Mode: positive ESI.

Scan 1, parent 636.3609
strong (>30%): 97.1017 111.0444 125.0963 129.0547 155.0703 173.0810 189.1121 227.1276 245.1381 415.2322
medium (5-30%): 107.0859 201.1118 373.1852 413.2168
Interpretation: Likely formula C30H50O13 ([M+NH4]+, ion C30H54NO13+). This scan alone may not settle the call. Estimated probability 0.86. RT 4.4 min.
Peaks: m/z 415.2322 C21H35O8+; m/z 413.2168 C21H33O8+; m/z 373.1852 C18H29O8+; m/z 245.1381 C12H21O5+; m/z 227.1276 C12H19O4+; m/z 201.1118 C10H17O4+; m/z 189.1121 C9H17O4+; m/z 173.0810 C8H13O4+; m/z 155.0703 C8H11O3+; m/z 129.0547 C6H9O3+; m/z 111.0444 C6H7O2+; m/z 107.0859 C8H11+; m/z 97.1017 C7H13+

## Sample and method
Listed for the study as a whole: Homo sapiens, environmental samples
Mass spectrometer: Orbitrap (Q-Exactive)
Preparation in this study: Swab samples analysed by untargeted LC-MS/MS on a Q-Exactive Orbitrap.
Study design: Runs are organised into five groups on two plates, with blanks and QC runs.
This injection: material: swab
MassIVE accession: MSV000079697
